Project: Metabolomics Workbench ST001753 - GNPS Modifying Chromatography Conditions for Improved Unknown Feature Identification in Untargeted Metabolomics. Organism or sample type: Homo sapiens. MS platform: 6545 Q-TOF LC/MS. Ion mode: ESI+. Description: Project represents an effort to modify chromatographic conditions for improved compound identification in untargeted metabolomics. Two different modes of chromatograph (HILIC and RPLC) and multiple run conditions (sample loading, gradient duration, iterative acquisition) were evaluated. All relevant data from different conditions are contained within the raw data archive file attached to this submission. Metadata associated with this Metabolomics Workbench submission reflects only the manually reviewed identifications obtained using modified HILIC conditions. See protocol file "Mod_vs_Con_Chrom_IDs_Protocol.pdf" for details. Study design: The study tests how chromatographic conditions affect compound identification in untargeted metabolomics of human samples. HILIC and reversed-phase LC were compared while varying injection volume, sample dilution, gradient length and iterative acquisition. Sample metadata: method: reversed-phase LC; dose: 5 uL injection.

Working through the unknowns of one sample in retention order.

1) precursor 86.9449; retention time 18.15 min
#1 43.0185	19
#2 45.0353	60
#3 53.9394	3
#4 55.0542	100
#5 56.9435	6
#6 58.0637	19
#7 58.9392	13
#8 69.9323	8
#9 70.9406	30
Formula: undetermined. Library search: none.

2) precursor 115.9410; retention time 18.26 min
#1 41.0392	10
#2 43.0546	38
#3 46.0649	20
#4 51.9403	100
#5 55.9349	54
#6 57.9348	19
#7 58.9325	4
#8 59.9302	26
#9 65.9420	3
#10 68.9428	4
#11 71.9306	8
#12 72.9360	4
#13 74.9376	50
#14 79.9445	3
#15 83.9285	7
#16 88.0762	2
Reads as inorganic or metal-containing ion.

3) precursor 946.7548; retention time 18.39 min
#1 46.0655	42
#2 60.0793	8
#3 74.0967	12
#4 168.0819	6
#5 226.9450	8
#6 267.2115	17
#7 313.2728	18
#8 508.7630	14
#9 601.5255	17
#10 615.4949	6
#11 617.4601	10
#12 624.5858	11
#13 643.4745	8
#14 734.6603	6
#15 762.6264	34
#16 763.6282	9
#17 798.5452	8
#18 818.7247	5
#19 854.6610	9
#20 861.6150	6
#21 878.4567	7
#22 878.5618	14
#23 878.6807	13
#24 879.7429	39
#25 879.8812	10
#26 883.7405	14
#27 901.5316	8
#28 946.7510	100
Small ions: 74.0967 C4H12N+, 46.0655 C2H8N+. Formula: undetermined. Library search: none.

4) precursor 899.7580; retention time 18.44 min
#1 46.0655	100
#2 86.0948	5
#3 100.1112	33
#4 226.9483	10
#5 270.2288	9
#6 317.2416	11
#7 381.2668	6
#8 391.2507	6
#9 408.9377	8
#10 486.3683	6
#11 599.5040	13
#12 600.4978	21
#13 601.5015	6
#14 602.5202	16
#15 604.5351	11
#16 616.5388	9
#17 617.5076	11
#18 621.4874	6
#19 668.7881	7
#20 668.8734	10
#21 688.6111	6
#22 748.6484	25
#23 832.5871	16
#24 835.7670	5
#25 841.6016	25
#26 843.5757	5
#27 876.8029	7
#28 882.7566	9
Small ions: 100.1112 C6H14N+, 46.0655 C2H8N+. Formula: undetermined. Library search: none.

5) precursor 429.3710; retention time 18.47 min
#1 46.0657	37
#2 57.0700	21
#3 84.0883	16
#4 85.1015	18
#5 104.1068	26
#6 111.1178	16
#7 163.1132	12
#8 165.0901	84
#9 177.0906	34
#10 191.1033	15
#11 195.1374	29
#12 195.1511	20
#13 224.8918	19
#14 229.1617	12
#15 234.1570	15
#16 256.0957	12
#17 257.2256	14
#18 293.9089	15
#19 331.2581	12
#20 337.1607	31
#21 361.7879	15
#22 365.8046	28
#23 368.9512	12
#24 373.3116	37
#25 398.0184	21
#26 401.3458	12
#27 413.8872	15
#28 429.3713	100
Small ions: 111.1178 C8H15+, 104.1068 C5H14NO+, 85.1015 C6H13+, 57.0700 C4H9+, 46.0657 C2H8N+. Formula: undetermined. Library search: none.

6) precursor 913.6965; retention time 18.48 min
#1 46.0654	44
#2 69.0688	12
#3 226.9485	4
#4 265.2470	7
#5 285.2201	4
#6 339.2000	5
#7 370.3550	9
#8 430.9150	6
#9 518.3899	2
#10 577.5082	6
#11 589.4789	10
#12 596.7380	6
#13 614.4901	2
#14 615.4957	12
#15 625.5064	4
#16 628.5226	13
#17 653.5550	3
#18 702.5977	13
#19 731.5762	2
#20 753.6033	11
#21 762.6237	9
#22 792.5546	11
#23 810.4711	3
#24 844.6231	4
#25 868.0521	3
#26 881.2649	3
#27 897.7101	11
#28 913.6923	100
Small ions: 69.0688 C5H9+, 46.0654 C2H8N+. Formula: undetermined. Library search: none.

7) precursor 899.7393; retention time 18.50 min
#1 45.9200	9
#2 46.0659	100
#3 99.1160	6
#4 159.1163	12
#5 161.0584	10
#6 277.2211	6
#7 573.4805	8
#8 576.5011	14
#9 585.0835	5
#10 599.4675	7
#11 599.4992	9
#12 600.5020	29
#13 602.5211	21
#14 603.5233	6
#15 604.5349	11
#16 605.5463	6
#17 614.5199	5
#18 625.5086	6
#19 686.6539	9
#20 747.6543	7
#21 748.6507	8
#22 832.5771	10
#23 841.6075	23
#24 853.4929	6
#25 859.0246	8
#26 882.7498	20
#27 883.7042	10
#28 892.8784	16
Small ions: 159.1163 C12H15+, 99.1160 C7H15+, 46.0659 C2H8N+. Formula: undetermined. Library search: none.

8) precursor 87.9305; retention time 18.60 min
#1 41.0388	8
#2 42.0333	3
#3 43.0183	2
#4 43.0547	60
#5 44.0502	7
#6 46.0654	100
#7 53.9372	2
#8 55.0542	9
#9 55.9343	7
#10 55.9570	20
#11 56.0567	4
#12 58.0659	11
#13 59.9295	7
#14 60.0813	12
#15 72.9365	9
Formula: undetermined. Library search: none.

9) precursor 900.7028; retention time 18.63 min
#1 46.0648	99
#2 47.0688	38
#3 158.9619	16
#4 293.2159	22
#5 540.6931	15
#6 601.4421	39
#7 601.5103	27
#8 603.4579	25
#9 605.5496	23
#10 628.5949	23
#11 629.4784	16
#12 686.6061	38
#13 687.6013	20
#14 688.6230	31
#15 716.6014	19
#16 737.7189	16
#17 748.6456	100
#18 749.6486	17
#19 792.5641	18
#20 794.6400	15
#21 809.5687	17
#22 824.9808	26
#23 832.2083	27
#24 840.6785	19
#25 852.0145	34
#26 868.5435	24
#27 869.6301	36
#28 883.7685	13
Losses from the precursor: C2H4O2 to 840.6785. Small ions: 46.0648 C2H8N+. Formula: undetermined. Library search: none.

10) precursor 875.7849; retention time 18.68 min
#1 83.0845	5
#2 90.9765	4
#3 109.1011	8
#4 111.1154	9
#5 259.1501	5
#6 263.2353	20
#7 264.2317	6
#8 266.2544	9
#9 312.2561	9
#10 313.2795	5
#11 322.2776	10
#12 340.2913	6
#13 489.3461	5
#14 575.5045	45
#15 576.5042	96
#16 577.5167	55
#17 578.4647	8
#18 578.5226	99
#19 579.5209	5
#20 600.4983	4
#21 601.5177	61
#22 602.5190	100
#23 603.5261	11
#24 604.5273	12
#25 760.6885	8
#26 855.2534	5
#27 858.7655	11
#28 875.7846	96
Composition C55H104NO6+; not identified further. Likely class: Glycerolipids. The selected precursor is its M+1 isotope peak.

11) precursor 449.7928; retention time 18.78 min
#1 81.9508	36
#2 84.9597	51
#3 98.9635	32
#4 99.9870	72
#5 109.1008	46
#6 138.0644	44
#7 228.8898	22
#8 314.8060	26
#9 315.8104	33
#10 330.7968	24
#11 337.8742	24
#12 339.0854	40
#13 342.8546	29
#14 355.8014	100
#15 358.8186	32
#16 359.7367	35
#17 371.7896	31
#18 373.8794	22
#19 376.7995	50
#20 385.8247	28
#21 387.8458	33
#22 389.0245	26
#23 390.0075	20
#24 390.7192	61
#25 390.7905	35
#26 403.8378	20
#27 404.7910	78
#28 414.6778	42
Losses from the precursor: C3H9N to 390.7192. Small ions: 109.1008 C8H13+. Formula: undetermined. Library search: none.

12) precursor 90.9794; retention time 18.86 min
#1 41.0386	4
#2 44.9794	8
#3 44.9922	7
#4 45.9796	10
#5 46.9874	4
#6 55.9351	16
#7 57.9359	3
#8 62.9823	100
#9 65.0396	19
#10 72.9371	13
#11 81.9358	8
Reads as inorganic or metal-containing ion.

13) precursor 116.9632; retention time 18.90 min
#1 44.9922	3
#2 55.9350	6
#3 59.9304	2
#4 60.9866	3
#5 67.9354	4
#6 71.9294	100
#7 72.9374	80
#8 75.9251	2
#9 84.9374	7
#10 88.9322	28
Reads as inorganic or metal-containing ion.

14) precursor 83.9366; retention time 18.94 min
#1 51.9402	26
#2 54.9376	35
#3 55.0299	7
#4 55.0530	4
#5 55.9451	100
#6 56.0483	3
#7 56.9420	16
Reads as inorganic or metal-containing ion.

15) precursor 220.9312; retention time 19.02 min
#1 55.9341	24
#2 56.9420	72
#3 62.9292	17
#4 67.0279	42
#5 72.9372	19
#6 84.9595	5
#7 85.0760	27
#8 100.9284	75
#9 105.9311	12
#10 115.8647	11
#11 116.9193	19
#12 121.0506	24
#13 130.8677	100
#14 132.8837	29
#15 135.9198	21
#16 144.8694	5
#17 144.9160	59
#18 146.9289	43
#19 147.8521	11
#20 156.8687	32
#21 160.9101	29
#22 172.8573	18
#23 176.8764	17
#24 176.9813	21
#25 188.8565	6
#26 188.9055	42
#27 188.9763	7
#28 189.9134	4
Losses from the precursor: CH4O to 188.9055, C2H4O2 to 160.9101. Formula: undetermined. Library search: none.

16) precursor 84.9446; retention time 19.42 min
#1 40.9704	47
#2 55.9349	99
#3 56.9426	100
Reads as inorganic or metal-containing ion.

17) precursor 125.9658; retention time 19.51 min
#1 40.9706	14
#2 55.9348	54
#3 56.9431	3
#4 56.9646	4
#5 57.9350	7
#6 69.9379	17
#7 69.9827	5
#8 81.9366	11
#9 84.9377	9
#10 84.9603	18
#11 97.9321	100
Reads as inorganic or metal-containing ion.

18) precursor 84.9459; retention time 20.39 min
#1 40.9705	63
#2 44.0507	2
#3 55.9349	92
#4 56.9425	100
Reads as inorganic or metal-containing ion.

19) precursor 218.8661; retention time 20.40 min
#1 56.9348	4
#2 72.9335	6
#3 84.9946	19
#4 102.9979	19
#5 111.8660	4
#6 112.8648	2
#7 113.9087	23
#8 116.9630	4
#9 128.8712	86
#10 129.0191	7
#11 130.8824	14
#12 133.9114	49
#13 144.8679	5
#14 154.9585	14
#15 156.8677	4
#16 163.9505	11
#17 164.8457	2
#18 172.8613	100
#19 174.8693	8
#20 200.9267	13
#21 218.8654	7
Losses from the precursor: CH2O2 to 172.8613. Formula: undetermined. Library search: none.
